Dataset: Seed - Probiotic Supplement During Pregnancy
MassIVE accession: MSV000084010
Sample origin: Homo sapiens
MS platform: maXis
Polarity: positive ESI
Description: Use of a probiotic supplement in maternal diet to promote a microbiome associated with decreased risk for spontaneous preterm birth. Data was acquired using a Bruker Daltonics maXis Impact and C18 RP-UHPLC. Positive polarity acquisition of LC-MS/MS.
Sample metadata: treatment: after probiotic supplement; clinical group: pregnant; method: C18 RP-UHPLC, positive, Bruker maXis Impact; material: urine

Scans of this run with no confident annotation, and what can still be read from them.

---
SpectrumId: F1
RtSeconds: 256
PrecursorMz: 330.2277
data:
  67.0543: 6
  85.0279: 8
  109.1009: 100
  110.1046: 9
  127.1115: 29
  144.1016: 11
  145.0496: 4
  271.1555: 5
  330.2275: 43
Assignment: Assigned ions: 144.1016 C7H14NO2+, 127.1115 C8H15O+, 109.1009 C8H13+. C17H32NO5+; most likely C17H31NO5 as [M+H]+. No structure assigned. Confidence 0.89.

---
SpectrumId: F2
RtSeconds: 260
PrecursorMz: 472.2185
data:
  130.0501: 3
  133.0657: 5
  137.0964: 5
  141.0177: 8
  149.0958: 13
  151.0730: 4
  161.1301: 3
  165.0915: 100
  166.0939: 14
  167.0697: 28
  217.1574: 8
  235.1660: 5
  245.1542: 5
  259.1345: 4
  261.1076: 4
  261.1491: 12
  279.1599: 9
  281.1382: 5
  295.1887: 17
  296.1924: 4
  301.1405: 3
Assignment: Tentatively alpha-CEHC glucuronide, Cc1c(C)c2c(c(C)c1OC1OC(C(=O)O)C(O)C(O)C1O)CCC(C)(CCC(=O)O)O2 or a related isomer (C22H30O10, [M+NH4]+). Confidence 0.53.
Possible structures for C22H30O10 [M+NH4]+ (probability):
0.53 alpha-CEHC glucuronide, Cc1c(C)c2c(c(C)c1OC1OC(C(=O)O)C(O)C(O)C1O)CCC(C)(CCC(=O)O)O2
0.03 Cc1c(C)c2c(c(C)c1O)CCC(C)(CCC(=O)OC1OC(C(=O)O)C(O)C(O)C1O)O2 (in silico)
0.44 none of these

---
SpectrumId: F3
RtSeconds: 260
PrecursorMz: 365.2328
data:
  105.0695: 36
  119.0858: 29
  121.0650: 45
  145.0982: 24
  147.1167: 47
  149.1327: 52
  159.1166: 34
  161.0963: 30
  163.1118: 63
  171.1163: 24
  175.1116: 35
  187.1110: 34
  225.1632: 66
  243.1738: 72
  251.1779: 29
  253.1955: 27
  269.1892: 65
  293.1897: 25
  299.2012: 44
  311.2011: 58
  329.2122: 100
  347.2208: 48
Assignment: Mass differences fit H2O to 347.2208, 2 H2O to 329.2122, 3 H2O to 311.2011. Tentatively Tetrahydrocortisone, CC12CCC(O)CC1CCC1C2C(=O)CC2(C)C1CCC2(O)C(=O)CO or a related isomer (C21H32O5, [M+H]+). Confidence 0.58.
Possible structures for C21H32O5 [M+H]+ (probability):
0.33 Tetrahydrocortisone, CC12CCC(O)CC1CCC1C2C(=O)CC2(C)C1CCC2(O)C(=O)CO
0.13 3a,11b,21-Trihydroxy-20-oxo-5b-pregnan-18-al, CC12CCC(O)CC1CCC1C2C(O)CC2(C=O)C(C(=O)CO)CCC12
0.10 CC12C(=O)CC(O)CC1CCC1C2CCC2(C)C1CCC2(O)C(=O)CO
0.44 none of these
